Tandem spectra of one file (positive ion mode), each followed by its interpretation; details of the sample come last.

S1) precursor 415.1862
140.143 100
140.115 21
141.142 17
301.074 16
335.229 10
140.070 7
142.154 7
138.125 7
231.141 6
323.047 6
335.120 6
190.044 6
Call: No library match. No formula scored well. Precursor loses SO3 to 335.229. Low-mass fragments fit 140.143 C9H18N+. Retention 152 s.

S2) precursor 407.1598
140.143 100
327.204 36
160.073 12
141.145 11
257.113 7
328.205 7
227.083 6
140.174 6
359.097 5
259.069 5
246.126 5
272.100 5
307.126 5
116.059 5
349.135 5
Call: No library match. No formula scored well. Precursor loses SO3 to 327.204. Low-mass fragments fit 140.143 C9H18N+. Retention 168 s.

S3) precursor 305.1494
287.138 100 C16H19N2O3+ (loss of H2O)
227.113 58 C11H17NO4+•
273.122 32 C15H17N2O3+ (loss of CH4O)
199.120 25
288.136 21
259.146 18
228.125 16 C14H16N2O+•
305.147 15 C16H21N2O4+ precursor
172.098 12 C11H12N2+•
214.114 12
229.135 11
274.126 11
259.127 10
245.123 10
255.113 10 C15H15N2O2+ (loss of CH6O2)
198.123 10
186.118 9
140.137 8
273.047 8
185.112 8
233.097 8
258.130 7
Call: Best ion formula, uncertain: C16H21N2O4+. Retention 169 s.

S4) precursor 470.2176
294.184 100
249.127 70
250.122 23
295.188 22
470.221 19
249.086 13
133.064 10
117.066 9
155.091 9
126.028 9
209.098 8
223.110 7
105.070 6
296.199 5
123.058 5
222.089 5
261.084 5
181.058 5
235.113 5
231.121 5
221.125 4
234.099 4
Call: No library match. No formula scored well. Precursor loses C6H8O6 to 294.184. Low-mass fragments fit 105.070 C8H9+. Retention 185 s.

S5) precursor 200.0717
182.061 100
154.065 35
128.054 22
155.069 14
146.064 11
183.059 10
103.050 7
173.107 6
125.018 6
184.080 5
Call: Best ion formula, uncertain: C12H10NO2+. This spectrum alone may not be enough to confirm it. Retention 188 s.

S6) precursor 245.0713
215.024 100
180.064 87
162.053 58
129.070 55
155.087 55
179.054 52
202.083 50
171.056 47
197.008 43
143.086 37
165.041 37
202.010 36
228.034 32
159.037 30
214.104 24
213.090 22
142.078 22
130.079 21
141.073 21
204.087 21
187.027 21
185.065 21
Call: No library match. No formula scored well. Low-mass fragments fit 143.086 C11H11+, 129.070 C10H9+. Retention 209 s.

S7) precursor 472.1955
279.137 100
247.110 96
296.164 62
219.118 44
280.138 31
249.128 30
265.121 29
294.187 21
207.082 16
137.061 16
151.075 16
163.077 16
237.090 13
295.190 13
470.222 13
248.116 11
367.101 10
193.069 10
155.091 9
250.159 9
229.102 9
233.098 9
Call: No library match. No formula scored well. Precursor loses C6H8O6 to 296.164. Retention 214 s.

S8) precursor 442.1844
231.116 100 C18H15+
216.092 59 C17H12+•
249.127 52 C18H17O+ (loss of C6H11NO6)
248.143 20 C18H18N+ (loss of C6H10O7)
232.119 19
191.085 19 C15H11+
215.085 12 C17H11+
217.096 9
121.065 8 C8H9O+
250.130 8
153.070 7 C12H9+
266.157 7
219.113 6
229.098 5
155.084 4 C12H11+
203.082 4
207.081 4
192.081 4
133.066 4
107.051 3
117.068 3
195.082 3
Call: Ion C24H28NO7+, likely [M+H]+ of C24H27NO7; structure open. Retention 215 s.
Candidates for C24H27NO7 [M+H]+, with the chance of each: NCCC=C1c2ccccc2CC(OC2OC(C(=O)O)C(O)C(O)C2O)c2ccccc21, p=0.45; none of these, p=0.55

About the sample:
Source given for the study: animalia
MS platform: maXis
Preparation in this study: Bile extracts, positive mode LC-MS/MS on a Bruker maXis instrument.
Material: bile
Method: positive mode LC-MS/MS, maXis
Project: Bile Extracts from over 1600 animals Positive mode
Keywords: Bile Acids, Animals, Bile Salts
